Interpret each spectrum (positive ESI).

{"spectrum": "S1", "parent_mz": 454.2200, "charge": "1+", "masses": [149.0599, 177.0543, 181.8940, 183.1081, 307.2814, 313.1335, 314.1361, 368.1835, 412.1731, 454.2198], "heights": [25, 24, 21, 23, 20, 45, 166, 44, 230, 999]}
Tentative formulas, best first: C24H33NNaO6+ (68% of fragment height). Neutral losses: C3H6 to 412.1731. tR 9.1 min.

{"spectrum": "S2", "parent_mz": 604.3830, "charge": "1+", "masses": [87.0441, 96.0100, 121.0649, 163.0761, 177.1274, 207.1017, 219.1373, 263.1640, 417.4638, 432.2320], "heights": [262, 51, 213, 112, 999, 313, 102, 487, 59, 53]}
Assigned ions: 263.1640 C16H23O3+, 177.1274 C12H17O+. Tentatively Cc1cc(CCC(=O)OCCOCCOCCOC(=O)CCc2cc(C)c(O)c(C(C)(C)C)c2)cc(C(C)(C)C)c1O (C34H50O8, [M+NH4]+). Class: Benzene and substituted derivatives. tR 13.5 min.
Ranked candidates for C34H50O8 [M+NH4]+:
Cc1cc(CCC(=O)OCCOCCOCCOC(=O)CCc2cc(C)c(O)c(C(C)(C)C)c2)cc(C(C)(C)C)c1O 0.61
none of these 0.39

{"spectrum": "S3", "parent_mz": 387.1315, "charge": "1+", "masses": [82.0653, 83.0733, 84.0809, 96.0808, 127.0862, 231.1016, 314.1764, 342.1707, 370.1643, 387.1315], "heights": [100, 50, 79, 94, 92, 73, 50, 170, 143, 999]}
Not annotated. tR 5.8 min.

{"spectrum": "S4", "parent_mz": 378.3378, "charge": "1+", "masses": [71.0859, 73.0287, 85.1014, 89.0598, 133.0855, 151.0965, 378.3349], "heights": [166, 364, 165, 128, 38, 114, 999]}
Not annotated. tR 13.3 min.

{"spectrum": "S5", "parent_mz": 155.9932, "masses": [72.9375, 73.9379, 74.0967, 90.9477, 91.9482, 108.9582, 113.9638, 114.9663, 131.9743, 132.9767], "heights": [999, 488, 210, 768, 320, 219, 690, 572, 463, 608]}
Likely inorganic or metal-containing ion. tR 17.3 min.

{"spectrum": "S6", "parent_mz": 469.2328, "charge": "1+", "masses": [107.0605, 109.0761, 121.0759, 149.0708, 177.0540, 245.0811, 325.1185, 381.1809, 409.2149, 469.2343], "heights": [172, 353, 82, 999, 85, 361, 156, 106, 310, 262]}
Unknown. tR 6.7 min.

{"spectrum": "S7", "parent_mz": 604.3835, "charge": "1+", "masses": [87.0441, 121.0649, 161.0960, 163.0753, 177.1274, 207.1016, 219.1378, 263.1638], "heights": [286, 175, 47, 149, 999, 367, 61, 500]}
Main product ions: 263.1638 C16H23O3+, 207.1016 C12H15O3+, 177.1274 C12H17O+, 163.0753 C10H11O2+, 121.0649 C8H9O+, 87.0441 C4H7O2+. Tentatively Cc1cc(CCC(=O)OCCOCCOCCOC(=O)CCc2cc(C)c(O)c(C(C)(C)C)c2)cc(C(C)(C)C)c1O (C34H50O8, [M+NH4]+). Class: Benzene and substituted derivatives. tR 13.7 min.
Ranked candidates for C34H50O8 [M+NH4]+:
Cc1cc(CCC(=O)OCCOCCOCCOC(=O)CCc2cc(C)c(O)c(C(C)(C)C)c2)cc(C(C)(C)C)c1O 0.63
none of these 0.37

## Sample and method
Instrument: Q Exactive
Study design: A mixture of natural products from the NIH collection was analysed by LC-MS on a Q Exactive.
Preparation in this study: Natural products mixture analysed on a Q Exactive with a 10 cm C18 column.
Run details: method: Q Exactive, C18 column 10 cm; material: NIH natural products mixture
Data set: NIH NP mixture UV
